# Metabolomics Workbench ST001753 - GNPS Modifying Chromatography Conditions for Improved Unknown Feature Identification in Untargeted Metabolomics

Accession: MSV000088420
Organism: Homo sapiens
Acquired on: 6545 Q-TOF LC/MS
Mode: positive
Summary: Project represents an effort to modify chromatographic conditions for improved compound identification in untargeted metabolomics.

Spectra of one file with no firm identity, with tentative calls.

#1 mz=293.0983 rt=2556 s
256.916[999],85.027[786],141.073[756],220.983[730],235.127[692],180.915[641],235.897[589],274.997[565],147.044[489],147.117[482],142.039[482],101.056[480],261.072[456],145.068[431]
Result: Losses from the precursor: CH4O to 261.072. No formula scored well. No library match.

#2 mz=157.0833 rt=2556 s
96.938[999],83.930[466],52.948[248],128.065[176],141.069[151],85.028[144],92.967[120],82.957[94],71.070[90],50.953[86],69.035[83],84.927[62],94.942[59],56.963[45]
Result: Likely inorganic or metal-containing ion.

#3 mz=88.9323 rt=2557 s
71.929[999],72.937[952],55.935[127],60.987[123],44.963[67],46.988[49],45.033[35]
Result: Likely inorganic or metal-containing ion.

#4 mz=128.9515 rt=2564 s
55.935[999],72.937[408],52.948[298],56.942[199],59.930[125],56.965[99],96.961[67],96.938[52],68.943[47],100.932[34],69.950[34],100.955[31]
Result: Likely inorganic or metal-containing ion.

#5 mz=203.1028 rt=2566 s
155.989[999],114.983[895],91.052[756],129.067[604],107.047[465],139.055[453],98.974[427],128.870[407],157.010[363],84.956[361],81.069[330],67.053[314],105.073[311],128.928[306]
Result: Low-mass fragments fit 81.069 C6H9+. No formula scored well. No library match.

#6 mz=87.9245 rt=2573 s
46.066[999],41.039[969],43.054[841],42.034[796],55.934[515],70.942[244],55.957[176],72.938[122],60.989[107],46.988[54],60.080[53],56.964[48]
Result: No formula scored well. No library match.

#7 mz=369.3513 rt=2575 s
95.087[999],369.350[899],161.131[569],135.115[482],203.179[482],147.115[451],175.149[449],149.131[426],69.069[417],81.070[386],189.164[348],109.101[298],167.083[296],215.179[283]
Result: Low-mass fragments fit 109.101 C8H13+, 81.070 C6H9+, 69.069 C5H9+. No formula scored well. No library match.

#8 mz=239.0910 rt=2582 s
179.069[999],193.085[975] <C11H13O3+ (loss of CH2O2)>,165.053[224] <C9H9O3+ (loss of C3H6O2)>,175.075[109] <C11H11O2+ (loss of CH2O2 + H2O)>,93.070[108] <C7H9+ (loss of C5H6O5)>,147.081[101] <C10H11O+ (loss of C2H4O4)>,55.018[100] <C3H3O+ (loss of C9H12O4)>,91.054[80] <C7H7+ (loss of C5H8O5)>,45.034[77] <C2H5O+ (loss of C10H10O4)>,105.070[67] <C8H9+ (loss of C4H6O5)>,133.064[45] <C9H9O+ (loss of C3H6O4)>,57.070[44] <C4H9+ (loss of C8H6O5)>,221.077[39],151.076[36]
Result: C12H15O5+; most likely C12H14O5 as [M+H]+. No structure assigned.
Chance of each structure for C12H14O5 [M+H]+: 3-carboxy-4-methyl-5-propylene-2-furanpropanoic acid, CC=Cc1oc(CCC(=O)O)c(C(=O)O)c1C 40% | 3,4-dimethyl-5-carboxyethyl-2-furanacrylic acid, Cc1c(C=CC(=O)O)oc(CCC(=O)O)c1C 5% | none of these 55%

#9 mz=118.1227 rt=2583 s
59.073[999],58.066[947] <C3H8N+ (loss of C3H8O)>,72.081[455] <C4H10N+ (loss of C2H6O)>,44.050[436],45.034[260] <C2H5O+ (loss of C4H11N)>,100.112[229] <C6H14N+ (loss of H2O)>,72.938[192],118.124[95] <precursor>,74.097[74] <C4H12N+ (loss of C2H4O)>,71.929[51],73.938[49],70.065[49] <C4H8N+ (loss of C2H8O)>,76.933[44],91.054[44]
Result: Likely N,N-Diethylethanolamine, CCN(CC)CCO (C6H15NO, [M+H]+). Likely class: Organonitrogen compounds.
Chance of each structure for C6H15NO [M+H]+: N,N-Diethylethanolamine, CCN(CC)CCO 79% | none of these 21%

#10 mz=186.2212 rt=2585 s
186.221[999] <precursor>,130.159[430] <C8H20N+ (loss of C4H8)>,57.070[290] <C4H9+ (loss of C8H19N)>,74.097[254],41.039[92] <C3H5+ (loss of C9H23N)>,44.051[82],138.978[53],93.070[43],77.040[39],139.979[31],43.055[29] <C3H7+ (loss of C9H21N)>,100.954[28],109.961[23],173.898[22]
Result: Best ion formula, uncertain: C12H28N+. This spectrum alone may not be enough to confirm it.

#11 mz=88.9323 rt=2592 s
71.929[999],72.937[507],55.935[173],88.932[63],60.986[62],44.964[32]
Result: Likely inorganic or metal-containing ion.

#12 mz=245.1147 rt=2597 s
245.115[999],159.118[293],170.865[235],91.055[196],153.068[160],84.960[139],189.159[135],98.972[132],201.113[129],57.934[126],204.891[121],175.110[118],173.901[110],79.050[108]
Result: Best ion formula, uncertain: C13H18NaO3+.

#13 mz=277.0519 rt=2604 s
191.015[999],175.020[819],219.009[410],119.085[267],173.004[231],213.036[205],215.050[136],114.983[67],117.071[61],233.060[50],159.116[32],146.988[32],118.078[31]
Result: Losses from the precursor: CH2O2 + H2O to 213.036. Low-mass fragments fit 119.085 C9H11+. No formula scored well. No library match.

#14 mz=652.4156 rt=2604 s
133.086[999] <C6H13O3+ from *CCOCCOCCO>,89.060[785] <C4H9O2+ from *CCOCCO>,635.383[683] <C28H59O15+ (loss of NH3)>,652.409[517] <precursor>,177.111[373] <C8H17O4+ from *CCOCCOCCOCCO>,45.034[332] <C2H5O+>,636.387[113],221.138[112] <C10H21O5+ from *CCOCCOCCOCCOCCO>,87.044[99] <C4H7O2+>,131.070[90] <C6H11O3+>,265.163[70],175.096[60] <C8H15O4+>,353.215[59] <C16H33O8+ from *CCOCCOCCOCCOCCOCCOCCOCCO>,309.189[55] <C14H29O7+ from *CCOCCOCCOCCOCCOCCOCCO>
Result: Likely HO-PEG14-OH, OCCOCCOCCOCCOCCOCCOCCOCCOCCOCCOCCOCCOCCOCCO (C28H58O15, [M+NH4]+). Likely class: Organooxygen compounds.
Chance of each structure for C28H58O15 [M+NH4]+: HO-PEG14-OH, OCCOCCOCCOCCOCCOCCOCCOCCOCCOCCOCCOCCOCCOCCO 75% | none of these 25%

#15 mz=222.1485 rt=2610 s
159.116[999] <C12H15+ (loss of CH5NO2)>,163.074[604] <C10H11O2+ (loss of C3H9N)>,117.071[333],119.086[213] <C9H11+ (loss of C4H9NO2)>,107.049[180] <C7H7O+ (loss of C6H13NO)>,205.122[133] <C13H17O2+ (loss of NH3)>,147.078[122],175.014[91],207.033[88],110.960[85],116.060[69],93.062[68],104.060[67],172.903[65]
Result: Best ion formula, uncertain: C13H20NO2+. This spectrum alone may not be enough to confirm it.
